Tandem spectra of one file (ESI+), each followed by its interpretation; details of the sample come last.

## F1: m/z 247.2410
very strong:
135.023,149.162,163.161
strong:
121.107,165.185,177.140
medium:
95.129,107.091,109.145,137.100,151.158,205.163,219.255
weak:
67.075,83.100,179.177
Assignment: Composition C18H31+; not identified further. A better scan would help confirm this. Some main peaks are unassigned, so the spectrum may be mixed. Retention time: 34.4 min.

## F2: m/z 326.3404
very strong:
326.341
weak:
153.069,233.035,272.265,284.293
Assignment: Ion formula probably C21H44NO+. Retention time: 34.5 min.

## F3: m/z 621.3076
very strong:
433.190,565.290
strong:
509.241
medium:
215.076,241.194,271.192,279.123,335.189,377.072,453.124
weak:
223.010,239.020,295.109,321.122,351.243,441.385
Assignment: Composition C33H51O7P2+; not identified further. A better scan would help confirm this. Retention time: 34.8 min.

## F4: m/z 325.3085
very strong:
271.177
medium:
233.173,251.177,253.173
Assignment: Composition C21H41O2+; not identified further. A better scan would help confirm this. Some main peaks are unassigned, so the spectrum may be mixed. Retention time: 34.8 min.

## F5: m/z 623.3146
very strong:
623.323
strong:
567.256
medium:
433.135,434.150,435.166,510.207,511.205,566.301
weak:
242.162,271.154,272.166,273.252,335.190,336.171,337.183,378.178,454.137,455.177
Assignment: Ion formula probably C33H51O7P2+. What was isolated is the M+2 isotope of that ion. Retention time: 34.9 min.

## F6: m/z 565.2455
very strong:
223.051 [C11H12O3P+],279.114 [C15H20O3P+],453.121 [C21H27O7P2+],509.185 [C25H35O7P2+ (C4H8 lost)]
strong:
215.143 [C15H19O+],271.205 [C19H27O+],565.246 [precursor]
medium:
159.080 [C11H11O+],193.041,213.163 [C16H21+],241.062 [C11H14O4P+],243.174 [C17H23O+],297.124 [C15H22O4P+],335.176 [C19H28O3P+],377.090 [C15H23O7P2+],397.059 [C17H19O7P2+]
weak:
175.015 [C6H8O4P+],231.078
Assignment: Ion formula probably C29H43O7P2+. Retention time: 34.9 min.

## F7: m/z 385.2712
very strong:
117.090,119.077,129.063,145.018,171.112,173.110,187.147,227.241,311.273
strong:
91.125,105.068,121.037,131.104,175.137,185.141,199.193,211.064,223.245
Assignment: Ion formula probably C25H37O3+. Some main peaks are unassigned, so the spectrum may be mixed. Retention time: 35.4 min.

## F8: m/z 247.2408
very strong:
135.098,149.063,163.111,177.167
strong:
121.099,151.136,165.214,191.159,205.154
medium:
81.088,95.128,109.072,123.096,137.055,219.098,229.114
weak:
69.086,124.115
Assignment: Composition C18H31+; not identified further. A better scan would help confirm this. Some main peaks are unassigned, so the spectrum may be mixed. Retention time: 35.6 min.

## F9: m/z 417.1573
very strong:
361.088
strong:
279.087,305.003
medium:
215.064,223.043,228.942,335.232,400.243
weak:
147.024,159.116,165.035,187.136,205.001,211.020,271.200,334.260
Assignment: Ion formula probably C19H31O6P2+. A better scan would help confirm this. Some main peaks are unassigned, so the spectrum may be mixed. Retention time: 35.7 min.

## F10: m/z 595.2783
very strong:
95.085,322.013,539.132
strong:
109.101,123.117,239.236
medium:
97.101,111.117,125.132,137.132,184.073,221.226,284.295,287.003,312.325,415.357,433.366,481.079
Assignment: Low-mass fragments fit 137.132 C10H17+, 125.132 C9H17+, 123.117 C9H15+, 111.117 C8H15+, 109.101 C8H13+, 97.101 C7H13+, 95.085 C7H11+. No confident formula. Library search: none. Retention time: 35.7 min.

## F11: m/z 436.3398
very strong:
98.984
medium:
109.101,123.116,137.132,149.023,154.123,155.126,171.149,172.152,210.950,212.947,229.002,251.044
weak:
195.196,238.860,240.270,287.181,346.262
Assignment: Ion formula probably C26H46NO4+. A better scan would help confirm this. Some main peaks are unassigned, so the spectrum may be mixed. Retention time: 35.8 min.

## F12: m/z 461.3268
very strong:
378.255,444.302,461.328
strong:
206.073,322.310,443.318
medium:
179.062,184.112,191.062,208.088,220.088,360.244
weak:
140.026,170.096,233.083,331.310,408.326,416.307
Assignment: Neutral losses: NH3 to 444.302, H2O to 443.318. Candidate ion formulas, none certain: C28H46ClN2O+ (100% of fragment height). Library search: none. Retention time: 35.8 min.

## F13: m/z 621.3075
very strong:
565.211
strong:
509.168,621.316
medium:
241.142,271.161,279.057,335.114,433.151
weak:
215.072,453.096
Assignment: Composition C33H51O7P2+; not identified further. A better scan would help confirm this. Some main peaks are unassigned, so the spectrum may be mixed. Retention time: 35.9 min.

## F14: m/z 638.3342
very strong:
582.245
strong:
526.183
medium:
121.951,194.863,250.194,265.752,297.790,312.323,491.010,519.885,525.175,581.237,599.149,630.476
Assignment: Ion formula probably C33H54NO7P2+. Another ion of the same compound would help confirm this. Some main peaks are unassigned, so the spectrum may be mixed. Retention time: 35.9 min.

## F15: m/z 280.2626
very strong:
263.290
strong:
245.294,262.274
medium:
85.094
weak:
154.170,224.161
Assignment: Composition C18H34NO+; not identified further. A better scan would help confirm this. Some main peaks are unassigned, so the spectrum may be mixed. Retention time: 36.2 min.

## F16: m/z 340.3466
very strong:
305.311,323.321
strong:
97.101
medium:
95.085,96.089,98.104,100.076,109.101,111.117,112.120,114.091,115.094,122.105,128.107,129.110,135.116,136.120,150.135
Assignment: Neutral losses: NH3 to 323.321, H2O + NH3 to 305.311. Low-mass fragments fit 135.116 C10H15+, 128.107 C7H14NO+, 114.091 C6H12NO+, 111.117 C8H15+, 109.101 C8H13+, 100.076 C5H10NO+, 97.101 C7H13+, 95.085 C7H11+. No confident formula. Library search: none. Retention time: 36.2 min.

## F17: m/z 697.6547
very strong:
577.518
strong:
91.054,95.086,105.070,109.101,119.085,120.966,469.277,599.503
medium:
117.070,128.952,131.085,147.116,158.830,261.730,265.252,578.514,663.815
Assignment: Low-mass fragments fit 131.085 C10H11+, 119.085 C9H11+, 117.070 C9H9+, 109.101 C8H13+, 105.070 C8H9+, 95.086 C7H11+, 91.054 C7H7+. No confident formula. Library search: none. Retention time: 36.3 min.

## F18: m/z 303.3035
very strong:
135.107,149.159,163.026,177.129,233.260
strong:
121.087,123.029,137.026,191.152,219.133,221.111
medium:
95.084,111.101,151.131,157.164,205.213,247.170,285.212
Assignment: Composition C22H39+; not identified further. A better scan would help confirm this. Some main peaks are unassigned, so the spectrum may be mixed. Retention time: 36.4 min.

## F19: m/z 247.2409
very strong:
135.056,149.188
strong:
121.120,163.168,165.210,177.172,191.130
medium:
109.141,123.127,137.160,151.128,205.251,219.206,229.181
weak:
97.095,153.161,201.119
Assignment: Composition C18H31+; not identified further. A better scan would help confirm this. Some main peaks are unassigned, so the spectrum may be mixed. Retention time: 36.6 min.

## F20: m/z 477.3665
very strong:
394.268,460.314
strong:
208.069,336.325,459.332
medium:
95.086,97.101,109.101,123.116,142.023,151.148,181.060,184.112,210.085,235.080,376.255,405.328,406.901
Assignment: Ion formula probably C28H49N2O4+. A better scan would help confirm this. Retention time: 36.6 min.

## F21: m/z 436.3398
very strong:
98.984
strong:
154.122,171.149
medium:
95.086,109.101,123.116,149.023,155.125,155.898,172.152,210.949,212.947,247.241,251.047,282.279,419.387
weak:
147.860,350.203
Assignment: Ion formula probably C26H46NO4+. A better scan would help confirm this. Some main peaks are unassigned, so the spectrum may be mixed. Retention time: 36.8 min.

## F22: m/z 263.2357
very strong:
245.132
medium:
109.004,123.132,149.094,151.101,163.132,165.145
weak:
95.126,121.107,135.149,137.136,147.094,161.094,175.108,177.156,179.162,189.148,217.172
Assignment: Composition C18H31O+; not identified further. A better scan would help confirm this. Some main peaks are unassigned, so the spectrum may be mixed. Retention time: 36.9 min.

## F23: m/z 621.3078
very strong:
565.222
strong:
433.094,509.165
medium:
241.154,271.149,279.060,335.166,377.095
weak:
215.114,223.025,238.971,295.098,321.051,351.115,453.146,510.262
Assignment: Composition C33H51O7P2+; not identified further. A better scan would help confirm this. Retention time: 37.0 min.

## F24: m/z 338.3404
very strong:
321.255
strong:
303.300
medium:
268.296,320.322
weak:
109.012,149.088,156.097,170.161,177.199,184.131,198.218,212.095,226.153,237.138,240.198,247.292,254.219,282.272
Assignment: Composition C22H44NO+; not identified further. A better scan would help confirm this. Some main peaks are unassigned, so the spectrum may be mixed. Retention time: 37.0 min.

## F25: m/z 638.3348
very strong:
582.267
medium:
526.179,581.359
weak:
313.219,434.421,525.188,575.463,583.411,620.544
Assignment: Ion formula probably C33H54NO7P2+. Another ion of the same compound would help confirm this. Some main peaks are unassigned, so the spectrum may be mixed. Retention time: 37.1 min.

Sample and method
Source: Mus musculus
Mass spectrometer: LTQ Orbitrap Velos
Time: 6 days
Method: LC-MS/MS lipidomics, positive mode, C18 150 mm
Strain: C57BL/6J
Extract: MPLEx chloroform/methanol, lipid phase
Treatment: wild-type West Nile virus
Material: brain cortex
Study: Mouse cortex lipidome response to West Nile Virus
